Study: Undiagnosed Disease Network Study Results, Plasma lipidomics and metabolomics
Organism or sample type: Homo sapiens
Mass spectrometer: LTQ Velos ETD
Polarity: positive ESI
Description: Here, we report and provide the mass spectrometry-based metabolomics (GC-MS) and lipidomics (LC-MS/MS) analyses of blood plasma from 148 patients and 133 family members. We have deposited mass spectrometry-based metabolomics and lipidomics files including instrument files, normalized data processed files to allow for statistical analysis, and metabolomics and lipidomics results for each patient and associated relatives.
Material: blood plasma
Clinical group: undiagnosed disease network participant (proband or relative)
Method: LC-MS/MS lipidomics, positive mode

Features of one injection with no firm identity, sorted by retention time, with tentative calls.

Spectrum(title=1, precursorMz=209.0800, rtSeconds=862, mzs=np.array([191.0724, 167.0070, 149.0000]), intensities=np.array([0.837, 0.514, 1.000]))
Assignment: Ion formula C11H13O4+; adduct and structure open. This scan alone may not settle the call. Some main peaks are unassigned, so the spectrum may be mixed.

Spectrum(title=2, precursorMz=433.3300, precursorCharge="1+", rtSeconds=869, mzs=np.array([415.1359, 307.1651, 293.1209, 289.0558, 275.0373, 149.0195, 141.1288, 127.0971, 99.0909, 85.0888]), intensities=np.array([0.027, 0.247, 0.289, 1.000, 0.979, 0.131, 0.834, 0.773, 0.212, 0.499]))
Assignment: Best ion formula, uncertain: C27H45O4+. This scan alone may not settle the call. Some main peaks are unassigned, so the spectrum may be mixed.

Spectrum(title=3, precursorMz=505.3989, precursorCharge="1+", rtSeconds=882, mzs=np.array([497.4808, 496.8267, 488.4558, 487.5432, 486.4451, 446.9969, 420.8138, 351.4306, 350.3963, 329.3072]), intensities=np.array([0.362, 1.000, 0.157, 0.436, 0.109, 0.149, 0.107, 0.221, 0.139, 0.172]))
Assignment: Best ion formula, uncertain: C30H53N2O4+. This scan alone may not settle the call. Some main peaks are unassigned, so the spectrum may be mixed.

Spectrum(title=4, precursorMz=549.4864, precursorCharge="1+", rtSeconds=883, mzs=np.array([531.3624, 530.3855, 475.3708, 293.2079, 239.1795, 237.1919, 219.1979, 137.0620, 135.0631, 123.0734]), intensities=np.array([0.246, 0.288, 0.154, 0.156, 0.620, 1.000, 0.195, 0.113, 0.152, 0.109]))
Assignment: Ion formula C35H65O4+; adduct and structure open. This scan alone may not settle the call.

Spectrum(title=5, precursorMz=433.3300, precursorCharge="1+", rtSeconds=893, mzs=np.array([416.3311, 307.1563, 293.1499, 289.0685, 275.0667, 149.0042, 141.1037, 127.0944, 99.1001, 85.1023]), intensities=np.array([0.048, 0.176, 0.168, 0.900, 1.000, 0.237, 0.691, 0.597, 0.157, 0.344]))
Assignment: Best ion formula, uncertain: C27H45O4+. This scan alone may not settle the call. Some main peaks are unassigned, so the spectrum may be mixed.

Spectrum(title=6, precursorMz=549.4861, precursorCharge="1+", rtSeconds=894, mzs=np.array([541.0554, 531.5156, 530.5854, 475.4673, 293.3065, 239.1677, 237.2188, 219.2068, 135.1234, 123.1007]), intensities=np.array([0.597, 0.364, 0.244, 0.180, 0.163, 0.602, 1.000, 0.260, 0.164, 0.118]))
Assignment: Ion formula C35H65O4+; adduct and structure open. This scan alone may not settle the call. Some main peaks are unassigned, so the spectrum may be mixed.

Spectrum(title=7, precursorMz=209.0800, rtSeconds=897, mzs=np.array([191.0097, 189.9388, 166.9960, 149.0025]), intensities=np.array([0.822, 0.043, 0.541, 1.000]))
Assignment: Best ion formula, uncertain: C11H13O4+. Some main peaks are unassigned, so the spectrum may be mixed.

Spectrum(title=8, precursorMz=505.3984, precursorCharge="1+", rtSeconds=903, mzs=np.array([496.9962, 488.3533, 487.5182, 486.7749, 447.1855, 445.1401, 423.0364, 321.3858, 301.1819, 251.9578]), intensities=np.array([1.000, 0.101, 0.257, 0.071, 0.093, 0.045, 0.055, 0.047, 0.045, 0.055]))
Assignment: Best ion formula, uncertain: C30H53N2O4+. This scan alone may not settle the call. Some main peaks are unassigned, so the spectrum may be mixed.

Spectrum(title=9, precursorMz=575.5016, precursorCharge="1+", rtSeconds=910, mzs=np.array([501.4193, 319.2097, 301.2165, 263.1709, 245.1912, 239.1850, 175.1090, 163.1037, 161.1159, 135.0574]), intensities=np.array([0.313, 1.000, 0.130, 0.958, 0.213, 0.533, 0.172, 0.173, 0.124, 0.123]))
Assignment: Ion formula C37H67O4+; adduct and structure open. This scan alone may not settle the call. Some main peaks are unassigned, so the spectrum may be mixed.

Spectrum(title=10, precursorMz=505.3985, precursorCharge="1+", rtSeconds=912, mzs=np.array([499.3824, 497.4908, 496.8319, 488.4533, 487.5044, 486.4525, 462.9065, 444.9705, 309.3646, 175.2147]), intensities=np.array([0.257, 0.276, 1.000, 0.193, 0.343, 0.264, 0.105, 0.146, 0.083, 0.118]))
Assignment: Best ion formula, uncertain: C30H53N2O4+. This scan alone may not settle the call. Some main peaks are unassigned, so the spectrum may be mixed.

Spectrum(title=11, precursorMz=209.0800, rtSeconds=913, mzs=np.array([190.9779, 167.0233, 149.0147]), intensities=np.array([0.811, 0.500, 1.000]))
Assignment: Best ion formula, uncertain: C11H13O4+. Some main peaks are unassigned, so the spectrum may be mixed.

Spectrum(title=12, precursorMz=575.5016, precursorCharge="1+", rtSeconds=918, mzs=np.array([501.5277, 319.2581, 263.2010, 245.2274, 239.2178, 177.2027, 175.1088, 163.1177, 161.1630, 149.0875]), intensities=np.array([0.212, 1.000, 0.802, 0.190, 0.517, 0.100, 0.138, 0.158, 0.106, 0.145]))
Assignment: Best ion formula, uncertain: C37H67O4+.

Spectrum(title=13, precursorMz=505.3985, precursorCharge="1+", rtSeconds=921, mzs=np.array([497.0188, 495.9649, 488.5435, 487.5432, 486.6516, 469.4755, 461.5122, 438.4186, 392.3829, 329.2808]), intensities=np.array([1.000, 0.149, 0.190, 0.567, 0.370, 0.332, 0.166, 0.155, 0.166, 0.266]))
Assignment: Best ion formula, uncertain: C30H53N2O4+. This scan alone may not settle the call. Some main peaks are unassigned, so the spectrum may be mixed.

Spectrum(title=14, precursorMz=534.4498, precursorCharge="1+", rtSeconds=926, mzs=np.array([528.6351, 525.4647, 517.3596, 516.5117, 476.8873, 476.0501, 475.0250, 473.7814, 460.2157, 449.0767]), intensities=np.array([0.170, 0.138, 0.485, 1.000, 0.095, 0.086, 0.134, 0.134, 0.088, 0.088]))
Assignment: Best ion formula, uncertain: C33H60NO4+. This scan alone may not settle the call. Some main peaks are unassigned, so the spectrum may be mixed.

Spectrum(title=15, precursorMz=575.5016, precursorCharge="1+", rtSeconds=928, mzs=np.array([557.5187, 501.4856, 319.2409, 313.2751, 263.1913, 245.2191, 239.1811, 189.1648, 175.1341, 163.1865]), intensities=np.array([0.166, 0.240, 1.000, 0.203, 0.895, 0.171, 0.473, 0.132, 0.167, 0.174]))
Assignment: Ion formula C37H67O4+; adduct and structure open. This scan alone may not settle the call.

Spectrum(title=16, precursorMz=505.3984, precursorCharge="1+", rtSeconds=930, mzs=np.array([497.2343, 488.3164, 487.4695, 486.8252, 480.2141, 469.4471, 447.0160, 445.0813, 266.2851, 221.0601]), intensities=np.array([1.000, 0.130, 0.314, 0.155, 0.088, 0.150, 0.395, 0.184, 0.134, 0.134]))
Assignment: Best ion formula, uncertain: C30H53N2O4+. This scan alone may not settle the call. Some main peaks are unassigned, so the spectrum may be mixed.

Spectrum(title=17, precursorMz=601.5170, precursorCharge="1+", rtSeconds=931, mzs=np.array([601.5187, 265.2523, 263.2367, 149.1323, 135.1167, 123.1167, 121.1009, 109.1009, 97.1008, 95.0851]), intensities=np.array([1.000, 0.204, 0.165, 0.133, 0.233, 0.208, 0.228, 0.304, 0.151, 0.472]), ann=["C39H69O4+ precursor", "C18H33O+", "C18H31O+", "C11H17+", "C10H15+", "C9H15+", "C9H13+", "C8H13+", "C7H13+", "C7H11+"])
Assignment: Likely formula C39H70O5 ([M+H-H2O]+, ion C39H69O4+). Confidence 0.84.

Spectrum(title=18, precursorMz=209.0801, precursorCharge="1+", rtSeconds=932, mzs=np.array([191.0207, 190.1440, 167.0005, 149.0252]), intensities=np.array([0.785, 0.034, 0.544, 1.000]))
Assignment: Best ion formula, uncertain: C11H13O4+. This scan alone may not settle the call. Some main peaks are unassigned, so the spectrum may be mixed.

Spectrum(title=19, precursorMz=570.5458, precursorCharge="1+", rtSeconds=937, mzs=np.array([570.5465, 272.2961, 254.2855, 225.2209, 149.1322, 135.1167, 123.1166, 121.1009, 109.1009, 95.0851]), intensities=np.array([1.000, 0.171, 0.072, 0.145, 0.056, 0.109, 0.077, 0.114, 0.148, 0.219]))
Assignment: Low-mass fragments fit 149.1322 C11H17+, 135.1167 C10H15+, 123.1166 C9H15+, 121.1009 C9H13+, 109.1009 C8H13+, 95.0851 C7H11+.

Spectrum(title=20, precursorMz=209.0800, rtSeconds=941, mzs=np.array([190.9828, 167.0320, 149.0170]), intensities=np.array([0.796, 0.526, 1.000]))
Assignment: Best ion formula, uncertain: C11H13O4+. This scan alone may not settle the call. Some main peaks are unassigned, so the spectrum may be mixed.

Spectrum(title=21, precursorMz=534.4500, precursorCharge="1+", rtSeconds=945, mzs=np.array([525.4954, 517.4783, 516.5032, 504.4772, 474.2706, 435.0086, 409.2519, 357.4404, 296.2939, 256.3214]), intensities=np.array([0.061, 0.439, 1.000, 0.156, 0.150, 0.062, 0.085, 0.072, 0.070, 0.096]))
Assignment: Best ion formula, uncertain: C33H60NO4+. This scan alone may not settle the call. Some main peaks are unassigned, so the spectrum may be mixed.

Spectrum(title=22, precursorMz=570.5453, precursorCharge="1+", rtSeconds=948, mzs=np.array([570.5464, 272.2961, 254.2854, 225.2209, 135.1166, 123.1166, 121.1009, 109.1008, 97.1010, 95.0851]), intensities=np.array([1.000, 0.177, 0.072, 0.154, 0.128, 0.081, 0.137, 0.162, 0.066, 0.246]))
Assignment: Low-mass fragments fit 135.1166 C10H15+, 123.1166 C9H15+, 121.1009 C9H13+, 109.1008 C8H13+, 97.1010 C7H13+, 95.0851 C7H11+.

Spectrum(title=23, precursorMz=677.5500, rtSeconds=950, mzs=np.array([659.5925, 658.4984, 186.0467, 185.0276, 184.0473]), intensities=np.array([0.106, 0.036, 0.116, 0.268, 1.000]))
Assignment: Reads as inorganic or metal-containing ion. This scan alone may not settle the call. Confidence 0.70.

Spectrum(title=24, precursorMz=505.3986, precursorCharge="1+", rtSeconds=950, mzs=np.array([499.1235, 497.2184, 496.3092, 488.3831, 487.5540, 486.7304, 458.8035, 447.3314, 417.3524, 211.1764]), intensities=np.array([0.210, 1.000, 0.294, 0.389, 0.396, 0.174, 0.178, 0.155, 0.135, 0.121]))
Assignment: Best ion formula, uncertain: C30H53N2O4+. This scan alone may not settle the call. Some main peaks are unassigned, so the spectrum may be mixed.

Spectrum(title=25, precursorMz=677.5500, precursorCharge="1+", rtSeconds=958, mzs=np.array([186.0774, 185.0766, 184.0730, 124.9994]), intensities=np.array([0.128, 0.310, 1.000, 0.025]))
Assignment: Reads as inorganic or metal-containing ion. This scan alone may not settle the call. Confidence 0.61.

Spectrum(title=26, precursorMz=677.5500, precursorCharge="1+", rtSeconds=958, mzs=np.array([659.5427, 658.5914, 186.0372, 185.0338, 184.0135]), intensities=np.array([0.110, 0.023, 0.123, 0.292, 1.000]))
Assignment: Reads as inorganic or metal-containing ion. This scan alone may not settle the call. Confidence 0.78.

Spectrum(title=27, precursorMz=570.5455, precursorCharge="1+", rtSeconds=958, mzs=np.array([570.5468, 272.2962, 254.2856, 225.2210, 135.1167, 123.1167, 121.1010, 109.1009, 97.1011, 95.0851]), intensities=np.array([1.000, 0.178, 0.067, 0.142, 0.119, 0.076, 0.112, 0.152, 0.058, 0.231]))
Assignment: Low-mass fragments fit 135.1167 C10H15+, 123.1167 C9H15+, 121.1010 C9H13+, 109.1009 C8H13+, 97.1011 C7H13+, 95.0851 C7H11+.

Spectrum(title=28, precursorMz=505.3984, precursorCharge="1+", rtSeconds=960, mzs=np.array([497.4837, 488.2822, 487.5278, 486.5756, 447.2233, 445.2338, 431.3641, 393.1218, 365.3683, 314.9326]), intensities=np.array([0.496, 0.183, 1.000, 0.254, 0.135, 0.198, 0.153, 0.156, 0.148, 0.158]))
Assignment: Best ion formula, uncertain: C30H53N2O4+. This scan alone may not settle the call. Some main peaks are unassigned, so the spectrum may be mixed.

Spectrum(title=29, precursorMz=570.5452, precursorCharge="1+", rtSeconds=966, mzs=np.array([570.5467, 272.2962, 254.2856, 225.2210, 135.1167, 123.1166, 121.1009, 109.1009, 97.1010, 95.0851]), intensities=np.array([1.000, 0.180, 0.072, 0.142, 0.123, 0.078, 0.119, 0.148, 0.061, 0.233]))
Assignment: Low-mass fragments fit 135.1167 C10H15+, 123.1166 C9H15+, 121.1009 C9H13+, 109.1009 C8H13+, 97.1010 C7H13+, 95.0851 C7H11+.

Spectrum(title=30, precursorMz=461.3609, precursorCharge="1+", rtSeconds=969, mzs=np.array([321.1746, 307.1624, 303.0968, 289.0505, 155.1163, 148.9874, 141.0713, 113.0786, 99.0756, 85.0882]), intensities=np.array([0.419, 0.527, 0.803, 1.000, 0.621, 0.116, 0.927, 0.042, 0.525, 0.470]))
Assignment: Best ion formula, uncertain: C29H49O4+. This scan alone may not settle the call. Some main peaks are unassigned, so the spectrum may be mixed.

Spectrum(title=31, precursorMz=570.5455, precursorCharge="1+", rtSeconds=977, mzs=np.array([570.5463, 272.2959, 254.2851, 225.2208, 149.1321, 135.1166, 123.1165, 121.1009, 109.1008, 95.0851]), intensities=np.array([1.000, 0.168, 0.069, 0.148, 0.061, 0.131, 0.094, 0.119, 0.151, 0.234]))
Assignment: Low-mass fragments fit 149.1321 C11H17+, 135.1166 C10H15+, 123.1165 C9H15+, 121.1009 C9H13+, 109.1008 C8H13+, 95.0851 C7H11+.

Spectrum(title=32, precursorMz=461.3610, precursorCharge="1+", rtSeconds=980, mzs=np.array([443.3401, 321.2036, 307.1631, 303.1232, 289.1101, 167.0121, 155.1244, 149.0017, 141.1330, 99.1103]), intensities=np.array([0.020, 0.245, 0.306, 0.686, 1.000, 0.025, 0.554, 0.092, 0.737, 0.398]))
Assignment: Ion formula C29H49O4+; adduct and structure open. This scan alone may not settle the call. Some main peaks are unassigned, so the spectrum may be mixed.

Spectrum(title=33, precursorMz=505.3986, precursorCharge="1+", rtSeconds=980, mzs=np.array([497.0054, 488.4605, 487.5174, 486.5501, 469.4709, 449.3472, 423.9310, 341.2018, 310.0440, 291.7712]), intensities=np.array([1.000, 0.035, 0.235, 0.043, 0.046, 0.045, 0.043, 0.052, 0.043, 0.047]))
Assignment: Best ion formula, uncertain: C30H53N2O4+. This scan alone may not settle the call. Some main peaks are unassigned, so the spectrum may be mixed.

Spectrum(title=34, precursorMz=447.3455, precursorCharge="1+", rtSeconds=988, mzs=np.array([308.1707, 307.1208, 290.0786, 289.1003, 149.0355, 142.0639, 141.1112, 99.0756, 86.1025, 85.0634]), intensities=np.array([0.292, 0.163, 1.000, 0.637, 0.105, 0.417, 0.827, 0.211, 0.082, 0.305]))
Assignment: Best ion formula, uncertain: C28H47O4+. This scan alone may not settle the call. Some main peaks are unassigned, so the spectrum may be mixed.
